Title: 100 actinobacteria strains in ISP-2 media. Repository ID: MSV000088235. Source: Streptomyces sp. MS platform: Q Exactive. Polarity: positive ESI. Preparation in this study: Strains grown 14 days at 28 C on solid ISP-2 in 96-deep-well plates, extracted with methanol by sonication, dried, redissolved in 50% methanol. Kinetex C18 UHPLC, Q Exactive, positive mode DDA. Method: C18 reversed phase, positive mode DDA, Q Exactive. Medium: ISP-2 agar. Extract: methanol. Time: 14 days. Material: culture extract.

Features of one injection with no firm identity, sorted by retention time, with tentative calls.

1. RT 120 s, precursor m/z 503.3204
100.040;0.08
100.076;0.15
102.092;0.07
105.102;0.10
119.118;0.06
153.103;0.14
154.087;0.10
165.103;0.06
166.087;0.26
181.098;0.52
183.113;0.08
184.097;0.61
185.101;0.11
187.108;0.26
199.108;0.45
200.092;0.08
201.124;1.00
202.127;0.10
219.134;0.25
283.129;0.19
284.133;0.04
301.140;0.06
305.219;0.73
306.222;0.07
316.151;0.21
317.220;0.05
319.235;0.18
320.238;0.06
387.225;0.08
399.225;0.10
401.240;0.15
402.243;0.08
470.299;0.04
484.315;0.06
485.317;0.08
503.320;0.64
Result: Small ions: 165.103 C9H13N2O+, 154.087 C8H12NO2+, 153.103 C8H13N2O+, 119.118 C5H15N2O+, 105.102 C4H13N2O+, 102.092 C5H12NO+, 100.076 C5H10NO+, 100.040 C4H6NO2+. Formula candidates: C22H43N6O7+, score 0.14. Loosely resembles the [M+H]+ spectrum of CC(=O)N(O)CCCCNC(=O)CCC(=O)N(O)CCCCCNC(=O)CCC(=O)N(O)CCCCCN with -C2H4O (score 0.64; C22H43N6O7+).

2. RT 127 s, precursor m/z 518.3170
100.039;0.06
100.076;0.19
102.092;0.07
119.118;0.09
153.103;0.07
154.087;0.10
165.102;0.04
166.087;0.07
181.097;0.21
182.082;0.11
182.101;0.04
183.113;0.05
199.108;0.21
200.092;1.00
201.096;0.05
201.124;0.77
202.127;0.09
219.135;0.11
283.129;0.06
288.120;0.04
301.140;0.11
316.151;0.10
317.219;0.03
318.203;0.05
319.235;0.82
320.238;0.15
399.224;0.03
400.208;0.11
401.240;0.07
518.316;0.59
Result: Small ions: 154.087 C8H12NO2+, 153.103 C8H13N2O+, 119.118 C5H15N2O+, 102.092 C5H12NO+, 100.076 C5H10NO+, 100.039 C4H6NO2+.

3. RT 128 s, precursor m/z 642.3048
298.098;0.01 C19H12N3O+
327.101;0.01
337.133;0.01
342.089;0.01 C20H12N3O3+
343.096;0.03
355.143;0.01
360.098;0.01 C20H14N3O4+
372.147;0.01
414.156;0.01 C23H20N5O3+
425.161;0.02 C25H21N4O3+
442.188;0.14 C25H24N5O3+
443.191;0.01
454.152;0.02 C25H20N5O4+
455.159;0.01
496.199;0.02 C28H26N5O4+
523.209;0.01 C29H27N6O4+
524.194;0.12 C29H26N5O5+
525.197;0.02
525.261;0.01 C30H33N6O3+
526.210;0.01 C29H28N5O5+
537.224;0.01 C30H29N6O4+
541.220;0.01 C29H29N6O5+
542.203;0.02 C29H28N5O6+
554.252;0.02 C30H32N7O4+
607.267;0.01 C34H35N6O5+
624.295;0.03 C34H38N7O5+
625.278;0.05 C34H37N6O6+
626.280;0.01
642.305;1.00 C34H40N7O6+ (precursor)
Result: Tentative composition C34H40N7O6+.

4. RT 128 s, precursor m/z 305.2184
100.040;0.07 C4H6NO2+
102.092;0.07 C5H12NO+
105.102;0.21 C4H13N2O+
154.087;0.08 C8H12NO2+
165.103;0.07 C9H13N2O+
187.108;0.18 C8H15N2O3+
201.124;1.00 C9H17N2O3+
202.127;0.06
265.116;0.11
305.219;0.33 C13H29N4O4+ (precursor)
Result: Likely formula C13H28N4O4 ([M+H]+, ion C13H29N4O4+).
Ranked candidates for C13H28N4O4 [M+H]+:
  NCCCCN(O)C(=O)CCC(=O)NCCCCCNO (in silico) (13%)
  NCCCCCN(O)C(=O)CCC(=O)NCCCCNO (in silico) (7%)
  none of these (80%)

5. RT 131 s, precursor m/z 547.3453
105.102;0.04
144.102;0.03
165.103;0.05 C9H13N2O+
183.113;0.05 C9H15N2O2+
187.108;0.09 C8H15N2O3+
201.124;0.62 C9H17N2O3+
202.127;0.03
243.134;1.00 C11H19N2O4+
244.138;0.07
305.219;0.43 C13H29N4O4+
306.222;0.04
361.245;0.06 C16H33N4O5+
401.240;0.08 C18H33N4O6+
443.251;0.12 C20H35N4O7+
547.346;0.52 C24H47N6O8+ (precursor)
Result: [M+H]+ of C24H46N6O8; best candidate, uncertain: CC(=O)N(O)CCCCCNC(=O)CCC(=O)N(O)CCCCCNC(=O)CCC(=O)N(O)CCCCN.
Ranked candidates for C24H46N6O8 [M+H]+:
  CC(=O)N(O)CCCCCNC(=O)CCC(=O)N(O)CCCCCNC(=O)CCC(=O)N(O)CCCCN (52%)
  none of these (48%)

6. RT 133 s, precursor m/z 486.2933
173.129;0.13 C8H17N2O2+
187.108;1.00 C8H15N2O3+
188.112;0.04
201.124;0.29 C9H17N2O3+
245.114;0.07 C10H17N2O5+
286.177;0.06 C13H24N3O4+
385.245;0.04
Result: Likely formula C22H39N5O7 ([M+H]+, ion C22H40N5O7+). A better scan would help confirm this.
Ranked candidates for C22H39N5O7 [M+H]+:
  CC(C)CC(NC(=O)C(C)NC(=O)C(CO)NC(=O)C(NC(=O)C1CCCN1)C(C)C)C(=O)O (in silico) (11%)
  CCC(C)C(NC(=O)C(C)NC(=O)C(CO)NC(=O)C(NC(=O)C1CCCN1)C(C)C)C(=O)O (in silico) (4%)
  none of these (85%)

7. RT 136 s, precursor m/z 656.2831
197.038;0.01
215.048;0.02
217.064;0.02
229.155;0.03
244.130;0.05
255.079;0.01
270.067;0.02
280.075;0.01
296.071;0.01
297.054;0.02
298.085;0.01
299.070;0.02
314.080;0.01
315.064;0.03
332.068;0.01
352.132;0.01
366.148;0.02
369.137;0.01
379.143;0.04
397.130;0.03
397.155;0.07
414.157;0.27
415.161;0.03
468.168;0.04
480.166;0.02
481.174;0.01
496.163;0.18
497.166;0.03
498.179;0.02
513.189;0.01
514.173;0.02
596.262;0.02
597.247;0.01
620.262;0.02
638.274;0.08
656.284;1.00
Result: Losses from the precursor: H2O to 638.274. Formula candidates: C33H42N3O11+, score 0.25.

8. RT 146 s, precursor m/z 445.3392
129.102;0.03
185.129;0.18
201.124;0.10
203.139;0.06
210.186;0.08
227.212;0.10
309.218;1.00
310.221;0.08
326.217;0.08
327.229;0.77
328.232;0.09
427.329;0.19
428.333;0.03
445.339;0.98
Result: Losses from the precursor: H2O to 427.329. Formula candidates: C22H45N4O5+, score 0.26.

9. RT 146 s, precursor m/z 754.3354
127.039;0.23 C6H7O3+
129.055;0.08 C6H9O3+
145.050;0.13 C6H9O4+
159.066;0.19 C7H11O4+
177.076;1.00 C7H13O5+
178.079;0.04
Result: Likely formula C29H52O21 ([M+NH4]+, ion C29H56NO21+).
Ranked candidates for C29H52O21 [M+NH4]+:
  COC1C(CO)OC(OCC2OC(OC3C(CO)OC(C)C(O)C3O)C(O)C(O)C2OC2OC(CO)C(OC)C(O)C2OCCO)C(O)C1O (43%)
  CCOC1C(CO)OC(OC2C(COC3OC(CO)C(OC4OC(CO)C(OCC)C(O)C4O)C(O)C3O)OC(OC)C(O)C2O)C(O)C1O (10%)
  COC1OC(CO)C(OC2OC(CO)C(OC3OC(CO)C(OC4OC(CO)C(O)C(OC)C4O)C(OC)C3O)C(OC)C2O)C(OC)C1O (in silico) (5%)
  none of these (42%)

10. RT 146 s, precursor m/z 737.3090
127.039;0.31 C6H7O3+
129.055;0.11 C6H9O3+
145.050;0.16 C6H9O4+
159.066;0.25 C7H11O4+
177.076;1.00 C7H13O5+
178.079;0.03
Result: Tentative composition C29H53O21+.

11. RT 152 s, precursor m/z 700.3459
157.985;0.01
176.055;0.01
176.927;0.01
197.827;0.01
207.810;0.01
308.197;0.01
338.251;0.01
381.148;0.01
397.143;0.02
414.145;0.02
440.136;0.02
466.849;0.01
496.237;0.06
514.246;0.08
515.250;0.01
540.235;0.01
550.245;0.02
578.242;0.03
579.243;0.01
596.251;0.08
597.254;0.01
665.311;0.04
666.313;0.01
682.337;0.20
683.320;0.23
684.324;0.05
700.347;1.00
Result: Losses from the precursor: NH3 to 683.320, H2O to 682.337, H2O + NH3 to 665.311.

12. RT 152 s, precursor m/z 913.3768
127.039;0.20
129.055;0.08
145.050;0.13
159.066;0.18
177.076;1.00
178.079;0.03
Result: Small ions: 129.055 C6H9O3+, 127.039 C6H7O3+.

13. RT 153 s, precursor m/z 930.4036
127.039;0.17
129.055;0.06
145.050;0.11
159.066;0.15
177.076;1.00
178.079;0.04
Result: Small ions: 129.055 C6H9O3+, 127.039 C6H7O3+.

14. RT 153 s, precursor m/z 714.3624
396.136;0.01
397.144;0.01
414.145;0.01
454.152;0.02
496.236;0.06
514.245;0.04
550.245;0.01
554.252;0.01
578.240;0.06
579.245;0.01
596.251;0.05 C28H39N5NaO6S+
661.316;0.01
679.329;0.02
696.352;0.33 C33H51N7NaO6S+
697.354;0.09
714.362;1.00 C33H53N7NaO7S+ (precursor)
Result: Tentative composition C33H53N7NaO7S+.

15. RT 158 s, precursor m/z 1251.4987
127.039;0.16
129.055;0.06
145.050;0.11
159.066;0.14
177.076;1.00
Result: Small ions: 159.066 C7H11O4+, 129.055 C6H9O3+, 127.039 C6H7O3+.

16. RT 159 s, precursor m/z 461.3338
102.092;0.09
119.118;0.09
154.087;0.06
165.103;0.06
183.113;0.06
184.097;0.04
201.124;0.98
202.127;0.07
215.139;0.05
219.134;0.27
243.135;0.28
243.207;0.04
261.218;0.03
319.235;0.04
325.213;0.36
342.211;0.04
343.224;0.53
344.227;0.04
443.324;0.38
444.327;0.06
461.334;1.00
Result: Losses from the precursor: H2O to 443.324. Formula candidates: C22H45N4O6+, score 0.63. If right, neutral C22H44N4O6, [M+H]+. Assuming C22H45N4O6+: peaks explained: 443.324 C22H43N4O5+, 343.224 C17H31N2O5+, 243.207 C13H27N2O2+, 243.135 C11H19N2O4+, 219.134 C9H19N2O4+, 215.139 C10H19N2O3+, 201.124 C9H17N2O3+, 184.097 C9H14NO3+, 183.113 C9H15N2O2+, 165.103 C9H13N2O+, 154.087 C8H12NO2+, 119.118 C5H15N2O+, 102.092 C5H12NO+.
